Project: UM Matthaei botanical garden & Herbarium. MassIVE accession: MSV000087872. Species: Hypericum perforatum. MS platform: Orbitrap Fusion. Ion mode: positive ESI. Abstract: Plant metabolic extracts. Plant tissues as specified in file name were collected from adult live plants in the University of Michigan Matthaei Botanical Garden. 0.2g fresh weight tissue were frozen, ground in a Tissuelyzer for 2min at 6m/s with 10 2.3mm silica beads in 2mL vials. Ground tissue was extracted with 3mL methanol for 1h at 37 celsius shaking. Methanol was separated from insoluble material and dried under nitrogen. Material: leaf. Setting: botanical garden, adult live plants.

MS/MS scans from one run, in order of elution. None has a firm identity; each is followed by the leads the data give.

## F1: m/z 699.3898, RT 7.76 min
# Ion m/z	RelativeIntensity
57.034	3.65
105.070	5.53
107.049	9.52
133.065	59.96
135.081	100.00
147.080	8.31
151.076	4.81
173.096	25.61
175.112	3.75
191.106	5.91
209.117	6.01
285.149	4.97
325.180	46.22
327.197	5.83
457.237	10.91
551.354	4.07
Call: [M+H]+ of C43H54O8; a weak lead is CCCCOCC(O)COc1ccc(C(C)(C)c2ccc(OCC(O)COc3ccc(C(C)(C)c4ccc(OCC5CO5)cc4)cc3)cc2)cc1 or something close to it. (p = 0.52).
Peak formulas, by exact mass: 105.070: C8H9+ | 107.049: C7H7O+ | 133.065: C9H9O+ | 135.081: C9H11O+ | 147.080: C10H11O+ | 151.076: C9H11O2+ | 173.096: C12H13O+ | 209.117: C12H17O3+ | 325.180: C21H25O3+ | 327.197: C21H27O3+ | 551.354: C38H47O3+
Candidates for C43H54O8 [M+H]+, with the chance of each: CCCCOCC(O)COc1ccc(C(C)(C)c2ccc(OCC(O)COc3ccc(C(C)(C)c4ccc(OCC5CO5)cc4)cc3)cc2)cc1 0.40 | CC(C)COCC(O)COc1ccc(C(C)(C)c2ccc(OCC(O)COc3ccc(C(C)(C)c4ccc(OCC5CO5)cc4)cc3)cc2)cc1 0.12 | other 0.48

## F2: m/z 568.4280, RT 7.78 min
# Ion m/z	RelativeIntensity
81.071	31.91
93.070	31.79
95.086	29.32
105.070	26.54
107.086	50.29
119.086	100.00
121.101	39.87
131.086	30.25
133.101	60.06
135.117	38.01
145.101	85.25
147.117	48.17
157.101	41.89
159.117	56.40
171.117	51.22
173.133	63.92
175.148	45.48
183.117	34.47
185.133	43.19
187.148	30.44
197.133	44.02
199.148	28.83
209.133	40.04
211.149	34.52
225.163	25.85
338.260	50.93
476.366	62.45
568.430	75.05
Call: Fragments with one fitting formula: 173.133 C13H17+, 171.117 C13H15+, 157.101 C12H13+, 147.117 C11H15+, 145.101 C11H13+, 135.117 C10H15+, 133.101 C10H13+, 131.086 C10H11+, 121.101 C9H13+, 119.086 C9H11+, 107.086 C8H11+, 105.070 C8H9+, 95.086 C7H11+, 93.070 C7H9+, 81.071 C6H9+.

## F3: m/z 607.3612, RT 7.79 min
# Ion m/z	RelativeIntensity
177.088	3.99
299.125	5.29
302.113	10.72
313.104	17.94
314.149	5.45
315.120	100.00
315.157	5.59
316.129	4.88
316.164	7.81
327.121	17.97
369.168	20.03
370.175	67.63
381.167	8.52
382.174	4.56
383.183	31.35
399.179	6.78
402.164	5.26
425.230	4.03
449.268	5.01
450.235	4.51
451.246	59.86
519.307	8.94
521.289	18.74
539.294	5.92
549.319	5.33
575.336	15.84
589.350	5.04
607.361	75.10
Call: Likely formula C35H52O7 ([M+Na]+, ion C35H52NaO7+).

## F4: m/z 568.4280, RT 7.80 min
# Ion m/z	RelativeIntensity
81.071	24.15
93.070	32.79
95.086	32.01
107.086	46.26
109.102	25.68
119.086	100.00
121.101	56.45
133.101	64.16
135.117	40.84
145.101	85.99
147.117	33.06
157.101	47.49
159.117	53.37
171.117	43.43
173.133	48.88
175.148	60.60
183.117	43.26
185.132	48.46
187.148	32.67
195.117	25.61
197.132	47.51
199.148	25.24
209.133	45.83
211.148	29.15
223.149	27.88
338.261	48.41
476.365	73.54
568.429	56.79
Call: Fragments with one fitting formula: 173.133 C13H17+, 159.117 C12H15+, 157.101 C12H13+, 147.117 C11H15+, 145.101 C11H13+, 135.117 C10H15+, 133.101 C10H13+, 121.101 C9H13+, 119.086 C9H11+, 109.102 C8H13+, 107.086 C8H11+, 95.086 C7H11+, 93.070 C7H9+, 81.071 C6H9+.

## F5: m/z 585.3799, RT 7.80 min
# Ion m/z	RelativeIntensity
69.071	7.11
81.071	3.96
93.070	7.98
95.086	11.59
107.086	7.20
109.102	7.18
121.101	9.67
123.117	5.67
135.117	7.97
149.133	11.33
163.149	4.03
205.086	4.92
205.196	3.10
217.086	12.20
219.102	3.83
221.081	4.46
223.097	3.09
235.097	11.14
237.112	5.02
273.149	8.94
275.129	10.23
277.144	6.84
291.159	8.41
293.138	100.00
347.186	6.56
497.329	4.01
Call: Likely formula C35H52O7 ([M+H]+, ion C35H53O7+).

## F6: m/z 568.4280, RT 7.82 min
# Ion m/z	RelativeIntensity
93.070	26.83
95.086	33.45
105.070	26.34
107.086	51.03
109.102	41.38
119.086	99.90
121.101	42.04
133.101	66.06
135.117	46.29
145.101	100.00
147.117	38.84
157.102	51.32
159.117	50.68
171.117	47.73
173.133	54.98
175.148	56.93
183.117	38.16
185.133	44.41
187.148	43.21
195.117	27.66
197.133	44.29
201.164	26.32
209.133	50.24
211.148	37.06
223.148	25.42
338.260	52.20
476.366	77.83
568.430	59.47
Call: Fragments with one fitting formula: 173.133 C13H17+, 171.117 C13H15+, 159.117 C12H15+, 157.102 C12H13+, 147.117 C11H15+, 145.101 C11H13+, 135.117 C10H15+, 133.101 C10H13+, 121.101 C9H13+, 119.086 C9H11+, 109.102 C8H13+, 107.086 C8H11+, 105.070 C8H9+, 95.086 C7H11+, 93.070 C7H9+.

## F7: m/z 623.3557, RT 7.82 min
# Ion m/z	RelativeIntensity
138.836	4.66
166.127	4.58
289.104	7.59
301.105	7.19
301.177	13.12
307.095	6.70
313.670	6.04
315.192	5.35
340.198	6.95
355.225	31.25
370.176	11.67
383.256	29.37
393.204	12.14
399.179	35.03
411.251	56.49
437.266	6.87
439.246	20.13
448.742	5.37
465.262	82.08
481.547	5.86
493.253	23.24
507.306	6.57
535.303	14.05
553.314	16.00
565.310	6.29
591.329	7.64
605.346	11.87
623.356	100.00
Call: Likely formula C35H52O8 ([M+Na]+, ion C35H52NaO8+). (p = 0.88).
Peak formulas, by exact mass: 289.104: C23H13+ | 301.105: C15H18NaO5+ | 307.095: C17H16NaO4+ | 355.225: C21H32NaO3+ | 370.176: C20H27NaO5+• | 383.256: C23H36NaO3+ | 399.179: C21H28NaO6+ | 439.246: C25H36NaO5+ | 465.262: C27H38NaO5+ | 535.303: C31H44NaO6+ | 553.314: C31H46NaO7+ | 605.346: C35H50NaO7+ | 623.356: C35H52NaO8+ precursor

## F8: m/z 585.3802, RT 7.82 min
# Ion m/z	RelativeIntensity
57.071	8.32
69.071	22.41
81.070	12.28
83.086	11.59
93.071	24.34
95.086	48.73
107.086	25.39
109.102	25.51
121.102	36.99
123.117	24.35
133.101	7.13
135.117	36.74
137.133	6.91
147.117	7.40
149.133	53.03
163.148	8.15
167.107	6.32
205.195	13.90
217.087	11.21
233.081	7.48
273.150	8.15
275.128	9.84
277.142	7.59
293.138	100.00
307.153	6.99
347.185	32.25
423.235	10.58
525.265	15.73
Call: Likely formula C35H52O7 ([M+H]+, ion C35H53O7+). (p = 0.78).
Peak formulas, by exact mass: 57.071: C4H9+ | 69.071: C5H9+ | 81.070: C6H9+ | 83.086: C6H11+ | 93.071: C7H9+ | 95.086: C7H11+ | 107.086: C8H11+ | 109.102: C8H13+ | 121.102: C9H13+ | 123.117: C9H15+ | 133.101: C10H13+ | 135.117: C10H15+ | 137.133: C10H17+ | 147.117: C11H15+ | 149.133: C11H17+ | 163.148: C12H19+ | 167.107: C10H15O2+ | 205.195: C15H25+ | 217.087: C13H13O3+ | 233.081: C13H13O4+ | 273.150: C17H21O3+ | 275.128: C16H19O4+

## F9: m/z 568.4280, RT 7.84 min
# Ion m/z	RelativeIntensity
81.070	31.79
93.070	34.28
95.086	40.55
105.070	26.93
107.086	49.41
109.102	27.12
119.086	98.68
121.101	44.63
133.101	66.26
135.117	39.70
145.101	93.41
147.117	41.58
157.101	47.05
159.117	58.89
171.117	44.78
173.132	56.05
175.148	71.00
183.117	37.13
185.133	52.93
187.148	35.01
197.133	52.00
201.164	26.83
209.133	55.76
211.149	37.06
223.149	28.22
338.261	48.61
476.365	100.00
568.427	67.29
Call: Fragments with one fitting formula: 159.117 C12H15+, 157.101 C12H13+, 147.117 C11H15+, 145.101 C11H13+, 133.101 C10H13+, 121.101 C9H13+, 119.086 C9H11+, 109.102 C8H13+, 107.086 C8H11+, 105.070 C8H9+, 95.086 C7H11+, 93.070 C7H9+, 81.070 C6H9+.

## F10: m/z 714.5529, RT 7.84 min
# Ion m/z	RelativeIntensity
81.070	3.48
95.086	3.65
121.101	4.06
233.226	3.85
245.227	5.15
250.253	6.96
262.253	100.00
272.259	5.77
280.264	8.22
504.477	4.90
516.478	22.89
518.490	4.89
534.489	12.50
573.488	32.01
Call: A weak lead: HexCer 34:2;O3, C40H75NO9, [M+H]+. (p = 0.63).
Peak formulas, by exact mass: 121.101: C9H13+ | 245.227: C18H29+ | 262.253: C18H32N+ | 272.259: C16H34NO2+ | 280.264: C18H34NO+ | 534.489: C34H64NO3+ | 573.488: C37H65O4+

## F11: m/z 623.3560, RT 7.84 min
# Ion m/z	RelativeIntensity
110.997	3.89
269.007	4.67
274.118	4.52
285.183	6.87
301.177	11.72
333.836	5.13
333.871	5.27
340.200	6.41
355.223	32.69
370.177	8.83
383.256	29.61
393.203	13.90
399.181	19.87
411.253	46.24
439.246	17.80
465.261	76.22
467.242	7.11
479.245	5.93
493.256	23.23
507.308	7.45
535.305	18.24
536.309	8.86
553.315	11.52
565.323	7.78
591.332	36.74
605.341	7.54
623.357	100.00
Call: Likely formula C35H52O8 ([M+Na]+, ion C35H52NaO8+). (p = 0.89).
Peak formulas, by exact mass: 285.183: C17H26NaO2+ | 370.177: C20H27NaO5+• | 383.256: C23H36NaO3+ | 411.253: C24H36NaO4+ | 467.242: C26H36NaO6+ | 493.256: C28H38NaO6+ | 507.308: C30H44NaO5+ | 535.305: C31H44NaO6+ | 553.315: C31H46NaO7+ | 591.332: C34H48NaO7+ | 623.357: C35H52NaO8+ precursor

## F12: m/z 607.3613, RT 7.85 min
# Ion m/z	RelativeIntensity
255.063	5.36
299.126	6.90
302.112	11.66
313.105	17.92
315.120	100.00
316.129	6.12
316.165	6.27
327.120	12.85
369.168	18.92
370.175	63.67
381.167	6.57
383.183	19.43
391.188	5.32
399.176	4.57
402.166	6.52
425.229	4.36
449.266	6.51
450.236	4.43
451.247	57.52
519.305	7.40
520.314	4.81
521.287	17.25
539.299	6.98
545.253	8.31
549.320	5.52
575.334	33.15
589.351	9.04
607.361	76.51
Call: Likely formula C35H52O7 ([M+Na]+, ion C35H52NaO7+).

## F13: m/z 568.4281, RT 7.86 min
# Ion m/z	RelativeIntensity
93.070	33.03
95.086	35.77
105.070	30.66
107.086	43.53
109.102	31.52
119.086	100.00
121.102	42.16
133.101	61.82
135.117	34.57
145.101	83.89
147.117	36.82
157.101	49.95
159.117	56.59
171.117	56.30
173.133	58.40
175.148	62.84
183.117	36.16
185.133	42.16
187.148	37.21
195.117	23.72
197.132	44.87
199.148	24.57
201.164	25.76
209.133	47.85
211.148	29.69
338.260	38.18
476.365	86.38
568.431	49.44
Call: Fragments with one fitting formula: 173.133 C13H17+, 171.117 C13H15+, 159.117 C12H15+, 157.101 C12H13+, 147.117 C11H15+, 145.101 C11H13+, 135.117 C10H15+, 133.101 C10H13+, 121.102 C9H13+, 119.086 C9H11+, 109.102 C8H13+, 107.086 C8H11+, 105.070 C8H9+, 95.086 C7H11+, 93.070 C7H9+.

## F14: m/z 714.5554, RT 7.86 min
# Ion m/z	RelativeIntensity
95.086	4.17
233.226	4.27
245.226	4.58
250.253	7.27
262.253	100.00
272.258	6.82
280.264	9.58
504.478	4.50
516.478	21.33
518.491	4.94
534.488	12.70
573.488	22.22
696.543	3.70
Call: A weak lead: HexCer 34:2;O3, C40H75NO9, [M+H]+. (p = 0.63).
Peak formulas, by exact mass: 95.086: C7H11+ | 262.253: C18H32N+ | 280.264: C18H34NO+ | 504.478: C33H62NO2+ | 534.488: C34H64NO3+

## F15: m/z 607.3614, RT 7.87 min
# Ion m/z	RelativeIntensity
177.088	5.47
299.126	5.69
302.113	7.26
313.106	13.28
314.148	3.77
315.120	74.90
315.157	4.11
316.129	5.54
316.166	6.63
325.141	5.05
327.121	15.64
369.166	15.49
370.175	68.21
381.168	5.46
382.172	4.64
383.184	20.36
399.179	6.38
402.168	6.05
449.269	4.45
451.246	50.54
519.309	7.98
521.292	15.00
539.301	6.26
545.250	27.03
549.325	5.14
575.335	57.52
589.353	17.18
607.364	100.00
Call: Likely formula C35H52O7 ([M+Na]+, ion C35H52NaO7+). (p = 0.99).
Peak formulas, by exact mass: 299.126: C16H20NaO4+ | 313.106: C16H18NaO5+ | 315.157: C17H24NaO4+ | 327.121: C17H20NaO5+ | 370.175: C20H27NaO5+• | 381.168: C21H26NaO5+ | 383.184: C21H28NaO5+ | 399.179: C21H28NaO6+ | 449.269: C27H38NaO4+ | 451.246: C26H36NaO5+ | 519.309: C31H44NaO5+ | 539.301: C30H44NaO7+ | 575.335: C34H48NaO6+ | 589.353: C35H50NaO6+ | 607.364: C35H52NaO7+ precursor

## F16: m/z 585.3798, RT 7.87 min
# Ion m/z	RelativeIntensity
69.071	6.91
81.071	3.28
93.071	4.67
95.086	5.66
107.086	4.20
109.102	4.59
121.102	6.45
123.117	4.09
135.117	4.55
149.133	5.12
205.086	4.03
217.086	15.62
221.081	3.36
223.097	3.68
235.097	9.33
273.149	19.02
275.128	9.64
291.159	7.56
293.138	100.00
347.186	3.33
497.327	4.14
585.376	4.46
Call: Likely formula C35H52O7 ([M+H]+, ion C35H53O7+).

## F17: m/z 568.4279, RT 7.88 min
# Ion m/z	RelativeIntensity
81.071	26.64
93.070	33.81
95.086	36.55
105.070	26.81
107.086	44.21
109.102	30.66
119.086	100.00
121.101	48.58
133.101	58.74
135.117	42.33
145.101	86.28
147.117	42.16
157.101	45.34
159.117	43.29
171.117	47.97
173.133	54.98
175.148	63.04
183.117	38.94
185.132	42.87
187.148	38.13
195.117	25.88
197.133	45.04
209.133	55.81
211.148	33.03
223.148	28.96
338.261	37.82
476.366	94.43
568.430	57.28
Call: Fragments with one fitting formula: 173.133 C13H17+, 171.117 C13H15+, 159.117 C12H15+, 157.101 C12H13+, 147.117 C11H15+, 145.101 C11H13+, 135.117 C10H15+, 133.101 C10H13+, 121.101 C9H13+, 119.086 C9H11+, 109.102 C8H13+, 107.086 C8H11+, 105.070 C8H9+, 95.086 C7H11+, 93.070 C7H9+, 81.071 C6H9+.

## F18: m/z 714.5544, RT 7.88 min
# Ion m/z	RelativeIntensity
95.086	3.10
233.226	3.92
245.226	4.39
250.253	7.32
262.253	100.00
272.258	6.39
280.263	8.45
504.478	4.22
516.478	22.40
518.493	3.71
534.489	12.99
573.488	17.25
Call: A weak lead: HexCer 34:2;O3, C40H75NO9, [M+H]+. (p = 0.63).
Peak formulas, by exact mass: 262.253: C18H32N+ | 504.478: C33H62NO2+ | 534.489: C34H64NO3+ | 573.488: C37H65O4+

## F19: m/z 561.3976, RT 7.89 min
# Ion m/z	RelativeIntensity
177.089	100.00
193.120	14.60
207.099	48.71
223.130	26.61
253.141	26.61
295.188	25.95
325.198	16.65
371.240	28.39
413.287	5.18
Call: Tentative composition C28H58NaO9+. This ion alone may not settle the call.
